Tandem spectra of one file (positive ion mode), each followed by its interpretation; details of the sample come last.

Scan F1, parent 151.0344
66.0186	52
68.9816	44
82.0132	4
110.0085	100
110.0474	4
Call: Best ion formula, uncertain: C3H7N2O5+. This ion alone may not settle the call. Retention time: 0.4 min.
Peak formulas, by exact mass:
110.0085 CH4NO5+

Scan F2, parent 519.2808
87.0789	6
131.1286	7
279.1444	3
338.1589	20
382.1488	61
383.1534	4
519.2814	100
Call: By mass alone: 131.1286 C5H15N4+. Ranked ion formulas (unconfirmed): C26H39N4O7+ (96% of fragment height). Retention time: 1.5 min.

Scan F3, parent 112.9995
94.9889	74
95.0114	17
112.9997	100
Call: Likely Methyl dihydrogen phosphate, COP(=O)(O)O (CH5O4P, [M+H]+). Likely class: Organic phosphoric acids and derivatives. Retention time: 0.5 min.
Peak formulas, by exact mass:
94.9889 CH4O3P+
112.9997 CH6O4P+ (precursor)
Ranked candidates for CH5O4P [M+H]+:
Methyl dihydrogen phosphate, COP(=O)(O)O (0.79)
none of these (0.21)

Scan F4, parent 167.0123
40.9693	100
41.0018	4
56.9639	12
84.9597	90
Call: Likely inorganic or metal-containing ion. Retention time: 0.1 min.

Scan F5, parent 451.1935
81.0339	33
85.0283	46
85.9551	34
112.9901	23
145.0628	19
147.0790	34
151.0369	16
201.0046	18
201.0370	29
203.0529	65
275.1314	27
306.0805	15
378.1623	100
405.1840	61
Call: Best ion formula, uncertain: C21H32NaO9+. Retention time: 1.4 min.
Peak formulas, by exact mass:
81.0339 C5H5O+
85.0283 C4H5O2+
145.0628 C8H10NaO+
147.0790 C10H11O+
151.0369 C6H8NaO3+
378.1623 C18H27NaO7+•
405.1840 C20H30NaO7+

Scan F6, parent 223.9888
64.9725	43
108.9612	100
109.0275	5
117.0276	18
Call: Likely inorganic or metal-containing ion. Retention time: 0.4 min.

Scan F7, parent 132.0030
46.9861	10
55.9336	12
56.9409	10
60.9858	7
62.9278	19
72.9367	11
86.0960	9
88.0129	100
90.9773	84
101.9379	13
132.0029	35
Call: Likely inorganic or metal-containing ion. This scan alone may not settle the call. Retention time: 0.2 min.

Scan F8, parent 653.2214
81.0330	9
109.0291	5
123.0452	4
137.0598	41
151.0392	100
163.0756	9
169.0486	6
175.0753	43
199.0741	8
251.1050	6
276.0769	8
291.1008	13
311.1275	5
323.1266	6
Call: Best ion formula, uncertain: C34H37O13+. Retention time: 1.6 min.
Peak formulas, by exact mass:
81.0330 C5H5O+
109.0291 C6H5O2+
137.0598 C8H9O2+
151.0392 C8H7O3+
163.0756 C10H11O2+
169.0486 C8H9O4+
175.0753 C11H11O2+
199.0741 C13H11O2+
251.1050 C17H15O2+
291.1008 C19H15O3+
311.1275 C19H19O4+
323.1266 C20H19O4+

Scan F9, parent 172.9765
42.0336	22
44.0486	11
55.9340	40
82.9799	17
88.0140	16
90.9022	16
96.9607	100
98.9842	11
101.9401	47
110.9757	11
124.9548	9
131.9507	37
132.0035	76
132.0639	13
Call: Likely inorganic or metal-containing ion. Retention time: 0.7 min.

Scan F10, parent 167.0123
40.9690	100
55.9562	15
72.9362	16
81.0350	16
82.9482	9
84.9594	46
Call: Likely inorganic or metal-containing ion. This scan alone may not settle the call. Retention time: 0.8 min.

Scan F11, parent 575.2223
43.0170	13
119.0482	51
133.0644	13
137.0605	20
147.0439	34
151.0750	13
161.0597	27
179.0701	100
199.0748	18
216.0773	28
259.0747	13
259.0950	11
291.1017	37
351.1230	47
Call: Best ion formula, uncertain: C29H31N6O7+. Retention time: 1.5 min.
Peak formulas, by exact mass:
43.0170 C2H3O+
119.0482 C8H7O+
133.0644 C9H9O+
147.0439 C9H7O2+
151.0750 C9H11O2+
161.0597 C10H9O2+
179.0701 C10H11O3+
199.0748 C13H11O2+
259.0747 C18H11O2+
Ranked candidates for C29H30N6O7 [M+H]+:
C#CC1(C)C(COC(Cc2ccccc2)(C(C)=O)C(=O)OCC)OC(n2cnc3c(N)nc(C#N)nc32)C1OC(C)=O (0.36)
none of these (0.64)

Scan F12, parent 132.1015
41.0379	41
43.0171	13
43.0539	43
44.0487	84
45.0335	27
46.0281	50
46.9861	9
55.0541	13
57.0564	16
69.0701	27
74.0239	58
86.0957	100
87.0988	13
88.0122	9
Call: [M+H]+ of C6H13NO2; a weak lead is Leucine, CC(C)CC(N)C(=O)O or something close to it. Likely class: Carboxylic acids and derivatives. Retention time: 0.6 min.
Peak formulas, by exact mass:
41.0379 C3H5+
43.0171 C2H3O+
43.0539 C3H7+
44.0487 C2H6N+
45.0335 C2H5O+
46.0281 CH4NO+
55.0541 C4H7+
69.0701 C5H9+
74.0239 C2H4NO2+
86.0957 C5H12N+
Ranked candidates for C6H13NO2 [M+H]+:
Leucine, CC(C)CC(N)C(=O)O (0.60)
Isoleucine, CCC(C)C(N)C(=O)O (0.13)
none of these (0.27)

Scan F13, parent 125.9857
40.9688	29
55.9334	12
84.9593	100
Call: Likely inorganic or metal-containing ion. Retention time: 1.3 min.

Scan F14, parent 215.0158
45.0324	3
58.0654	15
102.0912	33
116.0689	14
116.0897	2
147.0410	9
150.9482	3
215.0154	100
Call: By mass alone: 45.0324 C2H5O+. Retention time: 0.6 min.

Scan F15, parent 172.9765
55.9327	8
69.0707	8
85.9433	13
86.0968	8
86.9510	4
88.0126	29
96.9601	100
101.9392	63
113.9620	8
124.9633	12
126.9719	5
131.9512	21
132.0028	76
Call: Likely inorganic or metal-containing ion. Retention time: 1.3 min.

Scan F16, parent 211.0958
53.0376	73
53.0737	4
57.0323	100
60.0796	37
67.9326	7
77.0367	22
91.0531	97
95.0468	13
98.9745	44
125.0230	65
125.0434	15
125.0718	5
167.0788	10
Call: Best ion formula, uncertain: C11H15O4+. Retention time: 1.4 min.
Peak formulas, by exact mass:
53.0376 C4H5+
57.0323 C3H5O+
91.0531 C7H7+
125.0230 C6H5O3+
Ranked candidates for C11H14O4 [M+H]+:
1-O-(Phenylacetyl)glycerol, O=C(Cc1ccccc1)OCC(O)CO (0.14)
none of these (0.86)

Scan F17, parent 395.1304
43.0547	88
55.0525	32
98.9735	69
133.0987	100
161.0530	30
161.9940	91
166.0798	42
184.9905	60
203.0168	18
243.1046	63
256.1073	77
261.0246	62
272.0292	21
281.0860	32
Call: Best ion formula, uncertain: C17H24NaO9+. This scan alone may not settle the call. Retention time: 1.4 min.
Peak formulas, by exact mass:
43.0547 C3H7+
243.1046 C8H19O8+
261.0246 C9H9O9+
281.0860 C10H17O9+
Ranked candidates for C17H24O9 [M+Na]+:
COc1cccc(OC)c1CCC(=O)OC1OC(CO)C(O)C(O)C1O (0.08)
CC(C)COC(=O)c1ccc(OC2OC(CO)C(O)C(O)C2O)cc1O (0.03)
CCCCOC(=O)c1ccc(OC2OC(CO)C(O)C(O)C2O)cc1O (0.03)
none of these (0.86)

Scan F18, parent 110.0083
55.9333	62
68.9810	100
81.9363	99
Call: Likely inorganic or metal-containing ion. Retention time: 0.4 min.

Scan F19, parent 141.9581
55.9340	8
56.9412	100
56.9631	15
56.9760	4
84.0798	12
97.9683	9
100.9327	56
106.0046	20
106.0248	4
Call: Likely inorganic or metal-containing ion. Retention time: 1.0 min.

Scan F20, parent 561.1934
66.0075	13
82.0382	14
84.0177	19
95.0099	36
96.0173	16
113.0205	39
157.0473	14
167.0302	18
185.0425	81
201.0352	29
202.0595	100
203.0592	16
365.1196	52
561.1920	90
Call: Likely COc1ccc(C(OC2OC(CO)C(O)C(O)C2O)C(CO)Oc2ccc(C=CCO)cc2OC)cc1O or a close isomer (C26H34O12, [M+Na]+). Retention time: 1.4 min.
Peak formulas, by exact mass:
95.0099 C3H4NaO2+
113.0205 C3H6NaO3+
157.0473 C5H10NaO4+
167.0302 C6H8NaO4+
201.0352 C6H10NaO6+
202.0595 C10H11NaO3+•
561.1920 C26H34NaO12+ (precursor)
Ranked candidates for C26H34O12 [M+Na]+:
COc1ccc(C(OC2OC(CO)C(O)C(O)C2O)C(CO)Oc2ccc(C=CCO)cc2OC)cc1O (0.18)
COc1cc(C(O)C(COC2OC(CO)C(O)C(O)C2O)Oc2ccc(C=CCO)cc2OC)ccc1O (0.10)
none of these (0.72)

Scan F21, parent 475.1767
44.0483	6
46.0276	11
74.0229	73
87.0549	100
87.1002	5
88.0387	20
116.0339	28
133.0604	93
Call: By mass alone: 116.0339 C4H6NO3+, 88.0387 C3H6NO2+, 87.0549 C3H7N2O+, 74.0229 C2H4NO2+, 44.0483 C2H6N+. Ranked ion formulas (unconfirmed): C16H31N2O14+ (88% of fragment height). Retention time: 0.5 min.

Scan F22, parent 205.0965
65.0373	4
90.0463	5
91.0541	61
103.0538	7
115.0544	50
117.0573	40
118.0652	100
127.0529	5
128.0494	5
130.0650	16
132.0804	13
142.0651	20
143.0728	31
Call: Ion C11H13N2O2+, likely [M+H]+ of C11H12N2O2; structure open. This scan alone may not settle the call. Retention time: 0.7 min.
Peak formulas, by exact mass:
65.0373 C5H5+
91.0541 C7H7+
103.0538 C8H7+
115.0544 C9H7+
117.0573 C8H7N+•
118.0652 C8H8N+
127.0529 C10H7+
128.0494 C9H6N+
130.0650 C9H8N+
132.0804 C9H10N+
142.0651 C10H8N+
143.0728 C10H9N+•
Ranked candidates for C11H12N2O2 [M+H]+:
Tryptophan, NC(Cc1c[nH]c2ccccc12)C(=O)O (0.30)
none of these (0.70)

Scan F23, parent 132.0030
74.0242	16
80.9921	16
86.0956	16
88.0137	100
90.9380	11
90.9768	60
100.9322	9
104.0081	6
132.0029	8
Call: Likely salt cluster ion: C3H4NO2Na2+. This scan alone may not settle the call. Retention time: 1.2 min.

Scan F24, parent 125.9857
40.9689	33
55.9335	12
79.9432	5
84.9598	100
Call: Likely inorganic or metal-containing ion. Retention time: 0.1 min.

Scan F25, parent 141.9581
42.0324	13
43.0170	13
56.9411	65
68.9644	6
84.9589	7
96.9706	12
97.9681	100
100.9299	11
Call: Likely inorganic or metal-containing ion. Retention time: 0.2 min.

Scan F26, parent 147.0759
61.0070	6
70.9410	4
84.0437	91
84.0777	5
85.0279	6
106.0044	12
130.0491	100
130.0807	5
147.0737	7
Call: Likely Glutamine, NC(=O)CCC(N)C(=O)O (C5H10N2O3, [M+H]+). Likely class: Carboxylic acids and derivatives. Retention time: 0.7 min.
Peak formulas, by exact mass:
84.0437 C4H6NO+
85.0279 C4H5O2+
130.0491 C5H8NO3+
Ranked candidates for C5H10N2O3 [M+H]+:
Glutamine, NC(=O)CCC(N)C(=O)O (0.89)
none of these (0.11)

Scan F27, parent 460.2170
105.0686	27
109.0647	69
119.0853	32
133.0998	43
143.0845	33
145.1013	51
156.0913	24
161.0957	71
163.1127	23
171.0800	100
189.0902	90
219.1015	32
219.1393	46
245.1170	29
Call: Ion C21H34NO10+, likely [M+NH4]+ of C21H30O10; structure open. Retention time: 0.9 min.
Peak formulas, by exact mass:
105.0686 C8H9+
109.0647 C7H9O+
119.0853 C9H11+
133.0998 C10H13+
143.0845 C11H11+
145.1013 C11H13+
161.0957 C11H13O+
171.0800 C12H11O+
189.0902 C12H13O2+
219.1015 C13H15O3+
245.1170 C15H17O3+

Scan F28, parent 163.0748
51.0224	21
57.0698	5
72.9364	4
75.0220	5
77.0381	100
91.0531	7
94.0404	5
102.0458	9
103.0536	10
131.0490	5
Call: [M+H]+ of C10H10O2; a weak lead is Methylcinnamate, COC(=O)C=Cc1ccccc1 or something close to it. Retention time: 0.7 min.
Peak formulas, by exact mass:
51.0224 C4H3+
77.0381 C6H5+
91.0531 C7H7+
103.0536 C8H7+
131.0490 C9H7O+
Ranked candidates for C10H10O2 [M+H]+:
Methylcinnamate, COC(=O)C=Cc1ccccc1 (0.40)
none of these (0.60)

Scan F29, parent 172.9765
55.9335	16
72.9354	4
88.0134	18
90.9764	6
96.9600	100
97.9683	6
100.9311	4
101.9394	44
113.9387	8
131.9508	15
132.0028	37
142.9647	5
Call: Likely inorganic or metal-containing ion. Retention time: 0.0 min.

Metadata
Species: Thapsia garganica
Preparation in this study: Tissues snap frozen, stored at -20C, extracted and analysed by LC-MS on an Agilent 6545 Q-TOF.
Study: Thapsia Chemical Defense
Tags: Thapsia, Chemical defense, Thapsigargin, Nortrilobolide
